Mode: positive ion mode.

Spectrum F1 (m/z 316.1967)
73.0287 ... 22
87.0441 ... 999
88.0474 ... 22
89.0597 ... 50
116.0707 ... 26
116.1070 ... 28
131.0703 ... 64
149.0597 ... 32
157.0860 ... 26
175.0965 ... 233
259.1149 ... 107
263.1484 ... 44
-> Tentative composition C12H30NO8+. Another ion of the same compound would help confirm this. Confidence 0.61. Retention time: 108 s.
Annotated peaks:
- 87.0441 C4H7O2+
- 89.0597 C4H9O2+
- 131.0703 C6H11O3+
- 263.1484 C12H23O6+

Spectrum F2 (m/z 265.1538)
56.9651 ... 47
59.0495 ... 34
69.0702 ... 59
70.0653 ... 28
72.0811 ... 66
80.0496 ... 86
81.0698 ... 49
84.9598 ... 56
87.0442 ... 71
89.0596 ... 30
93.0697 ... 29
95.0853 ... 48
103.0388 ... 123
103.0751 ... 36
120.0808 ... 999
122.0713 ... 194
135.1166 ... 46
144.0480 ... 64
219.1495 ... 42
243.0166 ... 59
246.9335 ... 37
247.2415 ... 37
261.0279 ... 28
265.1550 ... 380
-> [M+H]+ of C14H20N2O3; probably Phenylalanylvaline, CC(C)C(NC(=O)C(N)Cc1ccccc1)C(=O)O or a near isomer. Class: Carboxylic acids and derivatives. Confidence 0.82. Retention time: 109 s.
Annotated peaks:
- 69.0702 C5H9+
- 72.0811 C4H10N+
- 80.0496 C5H6N+
- 81.0698 C6H9+
- 87.0442 C4H7O2+
- 95.0853 C7H11+
- 103.0388 C4H7O3+
- 120.0808 C8H10N+
- 135.1166 C10H15+
- 219.1495 C13H19N2O+
- 265.1550 C14H21N2O3+ (precursor)
Structure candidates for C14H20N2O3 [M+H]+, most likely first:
- Phenylalanylvaline, CC(C)C(NC(=O)C(N)Cc1ccccc1)C(=O)O 0.82
- not listed 0.18

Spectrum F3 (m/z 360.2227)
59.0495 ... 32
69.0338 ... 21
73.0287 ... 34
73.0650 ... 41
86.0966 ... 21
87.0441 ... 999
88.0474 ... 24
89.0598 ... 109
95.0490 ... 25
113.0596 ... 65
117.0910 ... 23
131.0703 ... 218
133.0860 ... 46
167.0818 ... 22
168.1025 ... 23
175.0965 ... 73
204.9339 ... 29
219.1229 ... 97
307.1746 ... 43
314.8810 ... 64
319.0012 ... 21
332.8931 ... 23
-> Tentative composition C14H34NO9+. Confidence 0.58. Retention time: 106 s.
Annotated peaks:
- 73.0650 C4H9O+
- 87.0441 C4H7O2+
- 89.0598 C4H9O2+
- 113.0596 C6H9O2+
- 131.0703 C6H11O3+
- 175.0965 C8H15O4+
- 307.1746 C14H27O7+

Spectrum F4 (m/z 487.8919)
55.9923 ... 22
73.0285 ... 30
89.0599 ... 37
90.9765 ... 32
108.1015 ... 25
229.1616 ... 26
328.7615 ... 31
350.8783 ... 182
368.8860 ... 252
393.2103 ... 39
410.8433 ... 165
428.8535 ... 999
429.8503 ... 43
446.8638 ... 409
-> Reads as inorganic or metal-containing ion. Confidence 0.80. Retention time: 108 s.

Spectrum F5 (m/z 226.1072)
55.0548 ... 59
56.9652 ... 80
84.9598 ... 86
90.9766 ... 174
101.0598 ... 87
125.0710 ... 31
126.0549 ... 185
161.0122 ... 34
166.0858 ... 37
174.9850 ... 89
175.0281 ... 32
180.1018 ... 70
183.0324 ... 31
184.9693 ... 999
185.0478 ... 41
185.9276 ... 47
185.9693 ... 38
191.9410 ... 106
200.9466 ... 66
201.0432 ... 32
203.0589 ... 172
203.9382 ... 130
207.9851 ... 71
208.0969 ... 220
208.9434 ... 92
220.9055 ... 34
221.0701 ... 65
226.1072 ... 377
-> Ion formula C11H16NO4+; adduct and structure open. This scan alone may not settle the call. Some main peaks are unassigned, so the spectrum may be mixed. Retention time: 107 s.

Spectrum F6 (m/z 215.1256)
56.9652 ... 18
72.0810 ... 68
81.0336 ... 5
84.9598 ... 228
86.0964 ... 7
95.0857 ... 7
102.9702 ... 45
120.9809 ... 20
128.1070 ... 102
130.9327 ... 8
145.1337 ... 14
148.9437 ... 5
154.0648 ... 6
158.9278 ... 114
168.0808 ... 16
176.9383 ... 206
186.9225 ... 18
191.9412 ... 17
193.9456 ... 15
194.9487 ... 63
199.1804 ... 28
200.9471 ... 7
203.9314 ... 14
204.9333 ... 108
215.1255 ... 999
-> Reads as inorganic or metal-containing ion. Confidence 0.80. Retention time: 112 s.

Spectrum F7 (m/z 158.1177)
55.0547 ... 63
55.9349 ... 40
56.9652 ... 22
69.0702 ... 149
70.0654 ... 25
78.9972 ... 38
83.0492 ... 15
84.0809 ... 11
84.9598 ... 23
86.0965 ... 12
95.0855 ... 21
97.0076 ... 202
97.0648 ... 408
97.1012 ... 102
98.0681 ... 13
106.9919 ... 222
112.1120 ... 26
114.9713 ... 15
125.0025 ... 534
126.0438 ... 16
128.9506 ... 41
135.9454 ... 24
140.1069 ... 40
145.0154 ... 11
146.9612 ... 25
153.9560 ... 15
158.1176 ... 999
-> Ion formula C8H16NO2+; adduct and structure open. This scan alone may not settle the call. Retention time: 110 s.

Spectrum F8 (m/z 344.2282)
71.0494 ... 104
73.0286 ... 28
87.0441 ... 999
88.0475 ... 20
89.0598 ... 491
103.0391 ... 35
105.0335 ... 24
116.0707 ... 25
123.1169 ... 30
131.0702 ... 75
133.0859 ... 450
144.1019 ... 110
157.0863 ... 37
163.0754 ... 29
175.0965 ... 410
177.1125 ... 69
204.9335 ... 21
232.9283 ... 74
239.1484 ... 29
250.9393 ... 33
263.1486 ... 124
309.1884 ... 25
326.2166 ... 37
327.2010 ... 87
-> [M+NH4]+ of C14H30O8; probably heptaethylene glycol, OCCOCCOCCOCCOCCOCCOCCO or a near isomer. Class: Organooxygen compounds. Confidence 0.83. Retention time: 107 s.
Annotated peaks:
- 71.0494 C4H7O+
- 87.0441 C4H7O2+
- 89.0598 C4H9O2+
- 131.0702 C6H11O3+
- 175.0965 C8H15O4+
- 177.1125 C8H17O4+
- 263.1486 C12H23O6+
- 327.2010 C14H31O8+
Structure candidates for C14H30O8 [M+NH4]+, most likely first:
- heptaethylene glycol, OCCOCCOCCOCCOCCOCCOCCO 0.42
- not listed 0.58

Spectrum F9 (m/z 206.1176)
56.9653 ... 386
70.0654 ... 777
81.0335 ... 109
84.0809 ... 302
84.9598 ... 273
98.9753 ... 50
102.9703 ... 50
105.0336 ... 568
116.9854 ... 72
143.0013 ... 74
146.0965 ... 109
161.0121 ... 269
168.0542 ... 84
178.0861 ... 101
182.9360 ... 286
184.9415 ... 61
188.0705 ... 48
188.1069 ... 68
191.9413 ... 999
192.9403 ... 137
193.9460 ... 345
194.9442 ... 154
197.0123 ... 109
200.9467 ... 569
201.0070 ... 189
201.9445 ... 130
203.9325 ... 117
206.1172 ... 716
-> Ion C12H16NO2+, likely [M+H]+ of C12H15NO2; structure open. Some main peaks are unassigned, so the spectrum may be mixed. Retention time: 108 s.

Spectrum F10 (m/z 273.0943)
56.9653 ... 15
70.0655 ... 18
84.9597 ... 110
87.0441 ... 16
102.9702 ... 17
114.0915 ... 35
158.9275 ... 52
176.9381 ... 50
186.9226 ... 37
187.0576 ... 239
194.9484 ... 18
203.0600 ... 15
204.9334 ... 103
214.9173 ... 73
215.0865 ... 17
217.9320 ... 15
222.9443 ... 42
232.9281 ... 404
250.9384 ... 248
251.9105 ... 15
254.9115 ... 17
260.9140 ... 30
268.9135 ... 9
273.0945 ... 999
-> Reads as inorganic or metal-containing ion. Confidence 0.80. Retention time: 111 s.

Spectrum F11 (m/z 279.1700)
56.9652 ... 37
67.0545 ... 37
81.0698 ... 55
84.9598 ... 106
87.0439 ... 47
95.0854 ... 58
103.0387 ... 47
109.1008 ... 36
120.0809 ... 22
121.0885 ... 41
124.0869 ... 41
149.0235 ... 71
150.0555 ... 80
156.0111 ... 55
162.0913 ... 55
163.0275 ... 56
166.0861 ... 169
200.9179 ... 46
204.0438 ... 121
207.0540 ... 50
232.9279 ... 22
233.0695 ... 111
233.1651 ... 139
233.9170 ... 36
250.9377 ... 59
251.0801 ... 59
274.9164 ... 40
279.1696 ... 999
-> Ion formula C15H23N2O3+; adduct and structure open. This scan alone may not settle the call. Retention time: 109 s.

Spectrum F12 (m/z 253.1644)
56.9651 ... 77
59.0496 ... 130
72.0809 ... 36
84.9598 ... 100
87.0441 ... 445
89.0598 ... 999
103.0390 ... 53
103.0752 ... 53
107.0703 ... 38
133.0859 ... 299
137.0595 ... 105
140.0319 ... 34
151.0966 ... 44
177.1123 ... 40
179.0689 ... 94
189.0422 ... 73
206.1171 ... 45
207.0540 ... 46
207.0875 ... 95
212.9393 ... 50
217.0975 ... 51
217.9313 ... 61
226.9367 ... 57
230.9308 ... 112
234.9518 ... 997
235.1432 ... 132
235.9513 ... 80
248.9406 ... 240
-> Tentatively 2,5,8,11,14-Pentaoxahexadecan-16-ol, COCCOCCOCCOCCOCCO or a related isomer (C11H24O6, [M+H]+). Class: Organooxygen compounds. Confidence 0.56. Retention time: 107 s.
Annotated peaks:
- 59.0496 C3H7O+
- 87.0441 C4H7O2+
- 89.0598 C4H9O2+
- 103.0390 C4H7O3+
- 103.0752 C5H11O2+
- 137.0595 C8H9O2+
- 151.0966 C6H15O4+
Structure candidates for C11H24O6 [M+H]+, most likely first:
- 2,5,8,11,14-Pentaoxahexadecan-16-ol, COCCOCCOCCOCCOCCO 0.42
- not listed 0.58

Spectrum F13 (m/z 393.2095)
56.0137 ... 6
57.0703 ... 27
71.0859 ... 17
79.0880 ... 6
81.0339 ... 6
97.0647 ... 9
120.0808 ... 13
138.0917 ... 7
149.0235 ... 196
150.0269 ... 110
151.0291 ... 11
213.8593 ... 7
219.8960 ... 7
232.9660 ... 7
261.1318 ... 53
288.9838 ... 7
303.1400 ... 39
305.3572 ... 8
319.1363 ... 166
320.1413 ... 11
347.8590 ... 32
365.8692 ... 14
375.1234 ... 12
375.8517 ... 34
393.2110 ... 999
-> Tentative composition C16H34NaO9+. Confidence 0.53. Retention time: 109 s.
Annotated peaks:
- 57.0703 C4H9+
- 71.0859 C5H11+
- 97.0647 C6H9O+
- 149.0235 C8H5O3+
- 261.1318 C10H22NaO6+
- 303.1400 C12H24NaO7+
- 319.1363 C12H24NaO8+
- 393.2110 C16H34NaO9+ (precursor)

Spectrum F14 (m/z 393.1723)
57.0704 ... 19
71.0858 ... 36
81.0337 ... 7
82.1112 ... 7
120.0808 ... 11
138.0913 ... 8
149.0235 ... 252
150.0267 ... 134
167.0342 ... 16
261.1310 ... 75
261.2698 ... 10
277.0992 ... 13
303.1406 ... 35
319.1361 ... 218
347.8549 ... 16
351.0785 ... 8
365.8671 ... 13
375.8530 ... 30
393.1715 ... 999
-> Tentative composition C15H30NaO10+. Confidence 0.64. Retention time: 107 s.
Annotated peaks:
- 57.0704 C4H9+
- 71.0858 C5H11+
- 149.0235 C8H5O3+
- 167.0342 C8H7O4+
- 261.1310 C10H22NaO6+
- 303.1406 C12H24NaO7+
- 319.1361 C12H24NaO8+
- 393.1715 C15H30NaO10+ (precursor)

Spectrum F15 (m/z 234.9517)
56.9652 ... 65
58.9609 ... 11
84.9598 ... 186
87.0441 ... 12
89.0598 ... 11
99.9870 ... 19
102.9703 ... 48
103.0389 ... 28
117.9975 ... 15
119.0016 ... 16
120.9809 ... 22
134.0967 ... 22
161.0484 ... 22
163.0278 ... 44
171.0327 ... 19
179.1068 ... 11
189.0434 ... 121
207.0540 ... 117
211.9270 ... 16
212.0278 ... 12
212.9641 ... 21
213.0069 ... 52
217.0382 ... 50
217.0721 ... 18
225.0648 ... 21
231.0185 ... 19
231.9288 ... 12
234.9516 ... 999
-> Unknown. Retention time: 105 s.

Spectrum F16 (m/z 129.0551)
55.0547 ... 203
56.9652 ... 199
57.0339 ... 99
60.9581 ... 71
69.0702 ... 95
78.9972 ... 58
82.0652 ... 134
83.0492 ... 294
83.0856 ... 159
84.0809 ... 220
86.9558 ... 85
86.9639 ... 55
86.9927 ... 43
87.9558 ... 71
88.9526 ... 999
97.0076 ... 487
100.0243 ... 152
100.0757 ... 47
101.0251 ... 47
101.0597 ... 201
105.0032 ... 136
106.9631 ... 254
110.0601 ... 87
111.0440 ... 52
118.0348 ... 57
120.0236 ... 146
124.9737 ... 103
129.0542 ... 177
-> Neutral losses: CO to 101.0597, CH2O2 to 83.0492, C2H2O3 to 55.0547. Low-mass fragments fit 83.0492 C5H7O+, 69.0702 C5H9+, 57.0339 C3H5O+, 55.0547 C4H7+. Retention time: 112 s.

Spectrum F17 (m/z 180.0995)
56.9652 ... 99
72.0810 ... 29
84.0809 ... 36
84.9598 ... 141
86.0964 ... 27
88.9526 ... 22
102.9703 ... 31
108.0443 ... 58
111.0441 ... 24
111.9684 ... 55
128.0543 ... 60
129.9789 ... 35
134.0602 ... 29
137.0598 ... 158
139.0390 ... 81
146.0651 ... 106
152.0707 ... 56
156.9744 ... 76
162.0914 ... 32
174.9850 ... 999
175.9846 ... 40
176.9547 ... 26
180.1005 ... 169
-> Tentative composition C8H15NNaO2+. Another ion of the same compound would help confirm this. Some main peaks are unassigned, so the spectrum may be mixed. Retention time: 110 s.

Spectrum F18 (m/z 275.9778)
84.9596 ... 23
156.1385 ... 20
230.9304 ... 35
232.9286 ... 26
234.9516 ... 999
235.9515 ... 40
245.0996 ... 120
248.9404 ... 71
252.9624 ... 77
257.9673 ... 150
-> Reads as inorganic or metal-containing ion. Confidence 0.80. Retention time: 112 s.

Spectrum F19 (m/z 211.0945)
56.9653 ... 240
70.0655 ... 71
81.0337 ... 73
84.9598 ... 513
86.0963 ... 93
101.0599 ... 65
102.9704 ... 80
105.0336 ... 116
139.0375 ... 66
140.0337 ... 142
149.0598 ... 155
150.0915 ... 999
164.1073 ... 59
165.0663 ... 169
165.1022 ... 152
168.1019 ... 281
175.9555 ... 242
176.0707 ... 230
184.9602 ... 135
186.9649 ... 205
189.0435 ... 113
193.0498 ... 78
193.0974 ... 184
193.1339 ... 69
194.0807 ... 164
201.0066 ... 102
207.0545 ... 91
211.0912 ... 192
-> Tentative composition C9H16NaO4+. This scan alone may not settle the call. Some main peaks are unassigned, so the spectrum may be mixed. Retention time: 109 s.

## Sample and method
Source: Homo sapiens
MS platform: Q Exactive
Study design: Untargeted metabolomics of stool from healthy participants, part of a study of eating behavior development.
Material: stool
Extract: ethanol-water (9:1)
Method: C18 RP-UHPLC, Q Exactive, positive mode
Clinical group: healthy
Dataset: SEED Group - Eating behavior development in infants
